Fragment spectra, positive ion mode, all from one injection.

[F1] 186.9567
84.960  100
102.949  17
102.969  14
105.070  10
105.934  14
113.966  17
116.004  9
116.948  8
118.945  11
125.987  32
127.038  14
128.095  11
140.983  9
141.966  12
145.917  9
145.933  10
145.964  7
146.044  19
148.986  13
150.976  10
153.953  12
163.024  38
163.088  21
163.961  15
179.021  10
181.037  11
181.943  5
Reads as inorganic or metal-containing ion. (p = 0.65). It comes off at 112 s.

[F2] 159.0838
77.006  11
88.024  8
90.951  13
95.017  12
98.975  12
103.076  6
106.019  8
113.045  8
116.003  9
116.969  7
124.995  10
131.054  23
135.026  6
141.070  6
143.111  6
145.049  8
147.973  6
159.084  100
Best ion formula, uncertain: C8H15OS+. This scan alone may not settle the call. It comes off at 164 s.

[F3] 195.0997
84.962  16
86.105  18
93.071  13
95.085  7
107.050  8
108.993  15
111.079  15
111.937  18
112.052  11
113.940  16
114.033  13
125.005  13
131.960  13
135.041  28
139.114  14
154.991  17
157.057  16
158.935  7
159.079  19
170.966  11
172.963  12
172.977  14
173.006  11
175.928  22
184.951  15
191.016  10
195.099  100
Neutral losses: 2 H2O to 159.079. By mass alone: 95.085 C7H11+. It comes off at 173 s.

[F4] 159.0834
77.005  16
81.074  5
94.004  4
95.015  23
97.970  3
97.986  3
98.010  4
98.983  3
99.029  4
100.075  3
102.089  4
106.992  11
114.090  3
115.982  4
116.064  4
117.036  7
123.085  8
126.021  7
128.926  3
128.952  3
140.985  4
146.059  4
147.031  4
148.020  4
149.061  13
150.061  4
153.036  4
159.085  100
Best ion formula, uncertain: C8H15OS+. This scan alone may not settle the call. It comes off at 166 s.

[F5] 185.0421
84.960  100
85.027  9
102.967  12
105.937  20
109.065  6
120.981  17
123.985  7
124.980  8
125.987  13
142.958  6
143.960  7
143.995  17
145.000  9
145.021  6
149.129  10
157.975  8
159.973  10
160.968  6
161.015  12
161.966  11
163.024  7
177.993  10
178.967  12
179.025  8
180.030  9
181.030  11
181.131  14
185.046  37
Best ion formula, uncertain: C6H10NaO5+. The call may need more than this one scan. Some main peaks are unassigned, so the spectrum may be mixed. It comes off at 126 s.

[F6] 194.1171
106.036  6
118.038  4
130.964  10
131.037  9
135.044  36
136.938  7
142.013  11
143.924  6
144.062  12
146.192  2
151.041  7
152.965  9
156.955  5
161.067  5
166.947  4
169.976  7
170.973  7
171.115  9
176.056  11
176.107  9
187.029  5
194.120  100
Neutral losses: H2O to 176.107, C3H9N to 135.044. It comes off at 113 s.

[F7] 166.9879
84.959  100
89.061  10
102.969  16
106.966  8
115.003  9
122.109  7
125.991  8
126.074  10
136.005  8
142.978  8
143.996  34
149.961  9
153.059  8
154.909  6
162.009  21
Reads as inorganic or metal-containing ion. (p = 0.80). It comes off at 106 s.

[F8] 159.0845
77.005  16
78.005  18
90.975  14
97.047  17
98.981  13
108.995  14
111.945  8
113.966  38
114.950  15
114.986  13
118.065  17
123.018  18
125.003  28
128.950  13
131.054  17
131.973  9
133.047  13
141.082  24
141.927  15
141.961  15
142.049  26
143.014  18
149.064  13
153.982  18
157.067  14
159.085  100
Unknown. It comes off at 155 s.

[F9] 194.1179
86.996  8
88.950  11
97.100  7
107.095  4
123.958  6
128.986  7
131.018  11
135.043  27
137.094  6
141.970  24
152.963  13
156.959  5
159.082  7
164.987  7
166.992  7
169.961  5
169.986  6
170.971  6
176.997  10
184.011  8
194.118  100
Best ion formula, uncertain: C11H16NO2+. This scan alone may not settle the call. It comes off at 112 s.

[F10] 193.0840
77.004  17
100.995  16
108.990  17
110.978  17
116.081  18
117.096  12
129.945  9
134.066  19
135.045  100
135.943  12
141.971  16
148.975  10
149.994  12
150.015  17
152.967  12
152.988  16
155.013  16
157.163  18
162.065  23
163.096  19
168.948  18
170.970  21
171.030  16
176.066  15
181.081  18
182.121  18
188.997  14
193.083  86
Best ion formula, uncertain: C9H14NaO3+. Another ion of the same compound would help confirm this. Some main peaks are unassigned, so the spectrum may be mixed. It comes off at 177 s.

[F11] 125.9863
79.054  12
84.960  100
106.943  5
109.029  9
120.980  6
Reads as inorganic or metal-containing ion. (p = 0.80). It comes off at 116 s.

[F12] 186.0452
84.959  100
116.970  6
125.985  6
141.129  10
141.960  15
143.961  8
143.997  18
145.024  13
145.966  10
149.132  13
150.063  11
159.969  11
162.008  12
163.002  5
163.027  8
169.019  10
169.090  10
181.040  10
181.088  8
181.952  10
Neutral losses: C3H6 to 143.997. It comes off at 104 s.

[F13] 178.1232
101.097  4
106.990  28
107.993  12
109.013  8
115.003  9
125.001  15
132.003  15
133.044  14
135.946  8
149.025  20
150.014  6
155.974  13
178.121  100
Unknown. It comes off at 117 s.

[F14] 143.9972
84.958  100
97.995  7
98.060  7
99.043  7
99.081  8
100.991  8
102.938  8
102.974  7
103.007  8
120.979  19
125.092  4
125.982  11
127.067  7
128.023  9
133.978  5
Reads as inorganic or metal-containing ion. (p = 0.80). It comes off at 121 s.

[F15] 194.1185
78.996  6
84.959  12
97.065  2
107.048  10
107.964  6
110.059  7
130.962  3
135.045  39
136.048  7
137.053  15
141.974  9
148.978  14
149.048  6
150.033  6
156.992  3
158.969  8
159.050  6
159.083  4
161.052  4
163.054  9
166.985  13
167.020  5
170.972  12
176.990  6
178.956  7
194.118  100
Best ion formula, uncertain: C11H16NO2+. This scan alone may not settle the call. It comes off at 111 s.

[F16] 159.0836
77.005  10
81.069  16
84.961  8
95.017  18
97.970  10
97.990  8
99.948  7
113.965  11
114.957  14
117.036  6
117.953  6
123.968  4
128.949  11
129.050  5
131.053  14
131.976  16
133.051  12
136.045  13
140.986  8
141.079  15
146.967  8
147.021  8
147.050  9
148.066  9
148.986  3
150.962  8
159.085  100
Neutral losses: C2H4 to 131.053, C3H6 to 117.036. By mass alone: 81.069 C6H9+. It comes off at 163 s.

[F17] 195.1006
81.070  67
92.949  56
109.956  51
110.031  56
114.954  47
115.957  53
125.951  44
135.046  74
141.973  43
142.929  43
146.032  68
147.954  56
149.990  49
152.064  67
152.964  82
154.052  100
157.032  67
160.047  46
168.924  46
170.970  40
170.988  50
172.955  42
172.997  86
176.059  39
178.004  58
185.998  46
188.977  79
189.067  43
By mass alone: 81.070 C6H9+. It comes off at 169 s.

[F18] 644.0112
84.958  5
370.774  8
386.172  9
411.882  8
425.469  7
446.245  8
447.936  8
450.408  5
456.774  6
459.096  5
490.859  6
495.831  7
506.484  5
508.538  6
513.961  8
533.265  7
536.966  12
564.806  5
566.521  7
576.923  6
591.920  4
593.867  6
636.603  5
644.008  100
Reads as inorganic or metal-containing ion. (p = 0.65). It comes off at 117 s.

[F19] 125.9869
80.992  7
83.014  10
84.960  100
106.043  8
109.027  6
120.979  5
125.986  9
Reads as inorganic or metal-containing ion. (p = 0.80). It comes off at 118 s.

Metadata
Instrument: maXis 4G
Study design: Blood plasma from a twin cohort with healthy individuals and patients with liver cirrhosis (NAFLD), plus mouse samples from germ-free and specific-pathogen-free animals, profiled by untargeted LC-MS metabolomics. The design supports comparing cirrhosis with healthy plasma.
This injection: run type: blank
Title: Nobel twin study blood plasma
Keywords: blood, serum, twins, NAFLD, Cirrhosis
